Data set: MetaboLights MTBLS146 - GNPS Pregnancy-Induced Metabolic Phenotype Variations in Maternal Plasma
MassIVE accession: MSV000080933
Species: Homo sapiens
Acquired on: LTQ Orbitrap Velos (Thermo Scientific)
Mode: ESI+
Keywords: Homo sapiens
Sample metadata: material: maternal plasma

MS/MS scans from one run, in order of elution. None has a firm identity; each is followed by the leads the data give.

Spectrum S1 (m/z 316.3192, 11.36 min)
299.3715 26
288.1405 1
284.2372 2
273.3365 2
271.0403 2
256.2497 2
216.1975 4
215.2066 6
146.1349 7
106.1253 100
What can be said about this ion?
Ion formula probably C19H42NO2+. This scan alone may not settle the call. Much of the strong signal is not assigned to this ion.

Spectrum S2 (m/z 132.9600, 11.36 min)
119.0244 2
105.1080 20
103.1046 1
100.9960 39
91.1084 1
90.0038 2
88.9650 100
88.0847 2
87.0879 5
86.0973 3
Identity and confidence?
Reads as inorganic or metal-containing ion. This scan alone may not settle the call. Confidence 0.78.

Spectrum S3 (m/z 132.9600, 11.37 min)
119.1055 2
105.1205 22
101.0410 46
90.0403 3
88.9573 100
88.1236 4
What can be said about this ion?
Reads as inorganic or metal-containing ion. This scan alone may not settle the call. Confidence 0.78.

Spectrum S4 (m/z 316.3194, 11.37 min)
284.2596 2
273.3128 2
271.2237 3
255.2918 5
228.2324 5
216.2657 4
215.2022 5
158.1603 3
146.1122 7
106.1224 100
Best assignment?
Ion formula probably C19H42NO2+. This scan alone may not settle the call. Much of the strong signal is not assigned to this ion.

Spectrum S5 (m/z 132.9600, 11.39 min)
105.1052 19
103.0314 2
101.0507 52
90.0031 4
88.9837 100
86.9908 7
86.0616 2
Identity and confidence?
Reads as inorganic or metal-containing ion. This scan alone may not settle the call. Confidence 0.78.

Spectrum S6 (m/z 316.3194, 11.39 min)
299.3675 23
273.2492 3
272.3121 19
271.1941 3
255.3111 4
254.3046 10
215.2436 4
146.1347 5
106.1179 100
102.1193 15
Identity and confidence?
Ion formula probably C19H42NO2+. This scan alone may not settle the call. Much of the strong signal is not assigned to this ion.

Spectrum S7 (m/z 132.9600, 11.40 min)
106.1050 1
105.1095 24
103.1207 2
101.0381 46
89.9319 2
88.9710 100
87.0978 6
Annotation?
Reads as inorganic or metal-containing ion. This scan alone may not settle the call. Confidence 0.78.

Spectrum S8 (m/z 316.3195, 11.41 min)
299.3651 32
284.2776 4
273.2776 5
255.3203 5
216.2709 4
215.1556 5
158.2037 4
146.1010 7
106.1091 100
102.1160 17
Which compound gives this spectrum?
Ion formula probably C19H42NO2+. This scan alone may not settle the call. Much of the strong signal is not assigned to this ion.
